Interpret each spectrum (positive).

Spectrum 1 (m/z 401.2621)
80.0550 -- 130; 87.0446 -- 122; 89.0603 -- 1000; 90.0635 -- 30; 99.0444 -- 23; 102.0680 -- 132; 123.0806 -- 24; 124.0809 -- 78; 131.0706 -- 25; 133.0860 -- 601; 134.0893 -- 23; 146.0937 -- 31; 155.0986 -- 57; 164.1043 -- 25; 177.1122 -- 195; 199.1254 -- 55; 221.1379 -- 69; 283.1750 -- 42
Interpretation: Low-mass fragments fit 89.0603 C4H9O2+, 87.0446 C4H7O2+. Often a marker: 89.0603 (polyethylene glycol unit); isomers are possible. Formula: undetermined. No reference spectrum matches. Retention time: 303 s.

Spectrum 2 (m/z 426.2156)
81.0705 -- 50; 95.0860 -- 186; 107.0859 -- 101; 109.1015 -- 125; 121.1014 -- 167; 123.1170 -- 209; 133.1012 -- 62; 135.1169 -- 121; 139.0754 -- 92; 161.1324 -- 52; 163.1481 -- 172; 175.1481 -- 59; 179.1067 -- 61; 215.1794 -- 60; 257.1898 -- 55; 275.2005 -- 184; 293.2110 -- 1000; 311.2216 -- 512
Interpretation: Low-mass fragments fit 163.1481 C12H19+, 161.1324 C12H17+, 135.1169 C10H15+, 123.1170 C9H15+, 109.1015 C8H13+, 107.0859 C8H11+, 95.0860 C7H11+. Formula: undetermined. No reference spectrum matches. Retention time: 331 s.

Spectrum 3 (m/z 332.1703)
97.0652 -- 529 = C6H9O+; 99.0445 -- 936 = C5H7O2+; 109.0651 -- 579 = C7H9O+; 123.0806 -- 580; 127.0755 -- 513 = C7H11O2+; 139.0754 -- 570 = C8H11O2+; 153.0910 -- 871 = C9H13O2+; 167.0703 -- 789 = C9H11O3+; 169.0860 -- 555 = C9H13O3+; 191.1066 -- 574 = C12H15O2+; 209.1173 -- 546 = C12H17O3+; 219.1016 -- 640 = C13H15O3+; 237.1122 -- 804 = C13H17O4+; 255.1227 -- 659 = C13H19O5+; 261.1489 -- 688; 279.1593 -- 1000; 297.1335 -- 957 = C15H21O6+; 297.1697 -- 636
Interpretation: Likely formula C15H22O7 ([M+NH4]+, ion C15H26NO7+). Confidence 0.95. Retention time: 330 s.

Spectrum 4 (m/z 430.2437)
81.0705 -- 94 = C6H9+; 84.0814 -- 66 = C5H10N+ tetrahydropyridinium (piperidine type); 87.0446 -- 47 = C4H7O2+ (*CCC(=O)OC); 89.0603 -- 65 = C4H9O2+ (*CCC(=O)OC); 95.0497 -- 29; 95.0860 -- 33; 99.0445 -- 98 = C5H7O2+; 102.0918 -- 78 = C5H12NO+; 103.0394 -- 44 = C4H7O3+; 115.0393 -- 125 = C5H7O3+ (*C(=O)CCC(=O)OC); 123.1171 -- 227 = C9H15+; 133.0861 -- 41; 159.0653 -- 271 = C7H11O4+ (*CCOC(=O)CCC(=O)OC); 176.0920 -- 35; 216.1231 -- 1000 = C10H18NO4+; 242.1384 -- 38; 395.1739 -- 24; 430.2440 -- 313 = precursor
Interpretation: Likely COC(=O)CCC(=O)OCCN1C(C)(C)CC(OC(=O)CCC(=O)OC)CC1(C)C (C21H35NO8, [M+H]+). Confidence 0.75. Retention time: 308 s.
Possible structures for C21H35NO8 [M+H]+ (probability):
- COC(=O)CCC(=O)OCCN1C(C)(C)CC(OC(=O)CCC(=O)OC)CC1(C)C, p=75%
- something else, p=25%

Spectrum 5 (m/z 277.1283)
81.0704 -- 43 = C6H9+; 87.0446 -- 1000 = C4H7O2+; 93.0704 -- 47 = C7H9+; 95.0497 -- 67 = C6H7O+; 95.0860 -- 44 = C7H11+; 99.0445 -- 54 = C5H7O2+; 105.0550 -- 197 = C4H9O3+; 109.0652 -- 44 = C7H9O+; 121.0650 -- 38; 151.0755 -- 38; 155.0703 -- 103 = C8H11O3+; 163.0753 -- 41 = C10H11O2+; 167.0705 -- 44 = C9H11O3+; 168.0737 -- 69; 173.0812 -- 69 = C8H13O4+; 217.1219 -- 46; 241.1232 -- 37; 259.1335 -- 63
Interpretation: Likely formula C12H20O7 ([M+H]+, ion C12H21O7+). Confidence 0.87. Retention time: 297 s.
Possible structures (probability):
- 3R-[3R-(3R-Hydroxybutyryloxy)-butyryloxy)buteric acid, CC(O)CC(=O)OC(C)CC(=O)OC(C)CC(=O)O as [M+H]+, p=43%
- CC(O)CC(=O)OCC(O)C(O)COC(=O)CC(C)O as [M+H-H2O]+, p=4%
- something else, p=53%

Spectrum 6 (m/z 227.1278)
81.0705 -- 262 = C6H9+; 93.0704 -- 311 = C7H9+; 95.0860 -- 227 = C7H11+; 99.0445 -- 488 = C5H7O2+; 100.1125 -- 548; 107.0859 -- 464 = C8H11+; 109.0651 -- 354 = C7H9O+; 121.1014 -- 532; 123.0806 -- 395; 139.1118 -- 307 = C9H15O+; 145.1012 -- 277 = C11H13+; 149.0962 -- 448; 163.1117 -- 489 = C11H15O+; 167.0703 -- 274 = C9H11O3+; 167.1067 -- 374 = C10H15O2+; 181.1223 -- 1000 = C11H17O2+; 191.1067 -- 642 = C12H15O2+; 209.1173 -- 568 = C12H17O3+
Interpretation: Likely formula C12H18O4 ([M+H]+, ion C12H19O4+). Confidence 0.85. Retention time: 327 s.

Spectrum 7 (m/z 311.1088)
95.0860 -- 154 = C7H11+; 99.0445 -- 233 = C5H7O2+; 107.0859 -- 112 = C8H11+; 109.1015 -- 97 = C8H13+; 111.0444 -- 1000 = C6H7O2+; 113.0600 -- 121 = C6H9O2+; 121.1014 -- 127; 123.1170 -- 114 = C9H15+; 124.0520 -- 145 = C7H8O2+•; 141.0546 -- 157 = C7H9O3+; 170.0573 -- 122 = C8H10O4+•; 171.0652 -- 137 = C8H11O4+; 188.0678 -- 115; 234.0607 -- 142; 275.1275 -- 119; 293.1377 -- 124; 293.2108 -- 142; 311.1096 -- 335 = precursor
Interpretation: Tentative composition C13H20NaO7+. This ion alone may not settle the call. Confidence 0.68. Retention time: 302 s.

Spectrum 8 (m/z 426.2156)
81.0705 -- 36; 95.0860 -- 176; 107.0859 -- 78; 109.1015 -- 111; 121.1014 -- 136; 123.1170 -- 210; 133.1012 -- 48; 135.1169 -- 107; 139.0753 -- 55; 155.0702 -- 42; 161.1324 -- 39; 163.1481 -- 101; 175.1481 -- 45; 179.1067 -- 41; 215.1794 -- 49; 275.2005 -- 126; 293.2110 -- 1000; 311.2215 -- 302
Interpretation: Low-mass fragments fit 163.1481 C12H19+, 135.1169 C10H15+, 123.1170 C9H15+, 109.1015 C8H13+, 107.0859 C8H11+, 95.0860 C7H11+. Candidate ion formulas, none certain: C21H33ClN3O4+ (100% of fragment height). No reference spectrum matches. Retention time: 309 s.

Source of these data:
Study organism: Lingulodinium
Mass spectrometer: Q Exactive
This injection: method: positive mode; material: sea spray aerosol (PPL extracted); setting: coastal pier, red tide bloom
Title: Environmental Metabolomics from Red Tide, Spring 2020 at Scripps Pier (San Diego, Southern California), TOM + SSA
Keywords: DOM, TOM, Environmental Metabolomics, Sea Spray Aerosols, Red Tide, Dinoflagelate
